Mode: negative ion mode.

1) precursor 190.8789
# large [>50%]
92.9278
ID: Reads as inorganic or metal-containing ion. Eluted at 15.6 min. Collision energy 77.

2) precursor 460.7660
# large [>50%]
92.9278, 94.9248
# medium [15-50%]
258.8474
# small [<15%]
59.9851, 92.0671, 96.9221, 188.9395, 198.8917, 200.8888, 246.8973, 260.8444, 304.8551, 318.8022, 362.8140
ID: Reads as inorganic or metal-containing ion. The spectrum may be mixed. Eluted at 15.5 min. Collision energy 77.

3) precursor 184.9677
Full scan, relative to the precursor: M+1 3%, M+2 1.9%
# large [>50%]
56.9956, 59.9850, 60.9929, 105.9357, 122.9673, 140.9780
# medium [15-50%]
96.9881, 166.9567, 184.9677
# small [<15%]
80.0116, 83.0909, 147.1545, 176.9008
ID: Neutral losses: H2O to 166.9567, CO2 to 140.9780. Eluted at 14.1 min. Collision energy 77.

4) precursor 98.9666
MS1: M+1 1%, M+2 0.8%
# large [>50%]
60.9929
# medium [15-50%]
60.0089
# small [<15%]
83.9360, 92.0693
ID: Ion formula probably CH2ClO3-. The selected precursor is its M+2 isotope peak. Eluted at 14.8 min. Collision energy 77.

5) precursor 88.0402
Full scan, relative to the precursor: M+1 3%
# large [>50%]
88.0402 [precursor]
# small [<15%]
58.0058, 59.0135 [C2H3O2- acetate or sugar cross-ring ion], 71.0138 [C3H3O2- (loss of NH3)]
ID: [M-H]- of C3H7NO2, probably Alanine, CC(N)C(=O)O. Class: Carboxylic acids and derivatives. Eluted at 14.7 min. Collision energy 77.
Candidates for C3H7NO2 [M-H]-, with the chance of each: Alanine, CC(N)C(=O)O: 0.80 | beta-Alanine, NCCC(=O)O: 0.06 | other: 0.14

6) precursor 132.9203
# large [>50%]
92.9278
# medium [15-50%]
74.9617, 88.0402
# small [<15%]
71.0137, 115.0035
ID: Reads as inorganic or metal-containing ion. Eluted at 15.4 min. Collision energy 77.

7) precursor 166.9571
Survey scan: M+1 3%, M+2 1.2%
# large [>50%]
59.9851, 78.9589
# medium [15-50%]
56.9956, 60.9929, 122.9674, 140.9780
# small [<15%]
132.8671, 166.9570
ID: Reads as inorganic or metal-containing ion. Eluted at 14.7 min. Collision energy 77.

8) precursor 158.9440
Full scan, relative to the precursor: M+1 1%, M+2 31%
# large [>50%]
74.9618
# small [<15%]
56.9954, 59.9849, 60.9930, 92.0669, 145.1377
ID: Reads as inorganic or metal-containing ion. Eluted at 15.6 min. Collision energy 77.

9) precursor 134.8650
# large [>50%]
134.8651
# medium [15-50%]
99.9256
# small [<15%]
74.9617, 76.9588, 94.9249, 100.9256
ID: Reads as inorganic or metal-containing ion. The spectrum may be mixed. Eluted at 15.0 min. Collision energy 77.

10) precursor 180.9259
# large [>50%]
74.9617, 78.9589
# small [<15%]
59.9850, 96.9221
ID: Reads as inorganic or metal-containing ion. Eluted at 14.8 min. Collision energy 77.

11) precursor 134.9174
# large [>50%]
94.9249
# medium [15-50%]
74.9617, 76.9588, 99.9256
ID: Reads as inorganic or metal-containing ion. Eluted at 15.6 min. Collision energy 77.

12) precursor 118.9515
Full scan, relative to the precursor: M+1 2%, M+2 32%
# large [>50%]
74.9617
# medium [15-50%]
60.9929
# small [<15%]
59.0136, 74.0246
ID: Neutral losses: CO2 to 74.9617. Eluted at 14.9 min. Collision energy 77.

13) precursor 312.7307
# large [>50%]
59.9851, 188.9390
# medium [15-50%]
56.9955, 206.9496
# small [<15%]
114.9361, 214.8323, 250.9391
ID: Reads as inorganic or metal-containing ion. The spectrum may be mixed. Eluted at 14.2 min. Collision energy 77.

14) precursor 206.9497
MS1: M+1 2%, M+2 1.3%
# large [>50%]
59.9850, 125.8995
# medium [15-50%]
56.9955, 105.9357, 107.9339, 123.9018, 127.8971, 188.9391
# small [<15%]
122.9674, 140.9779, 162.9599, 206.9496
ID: Reads as inorganic or metal-containing ion. Eluted at 14.2 min. Collision energy 77.

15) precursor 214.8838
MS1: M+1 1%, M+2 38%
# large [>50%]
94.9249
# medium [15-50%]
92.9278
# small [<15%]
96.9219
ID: Reads as inorganic or metal-containing ion. Eluted at 15.5 min. Collision energy 77.

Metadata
Acquired on: Thermo Q Exactive Orbitrap
Sample: method: MS/MS negative mode; run type: pooled QC; chromatography: HILIC; SeQuant ZIC-pHILIC (150 x 4.2 mm, 5 um); material: Cultured cells
Study: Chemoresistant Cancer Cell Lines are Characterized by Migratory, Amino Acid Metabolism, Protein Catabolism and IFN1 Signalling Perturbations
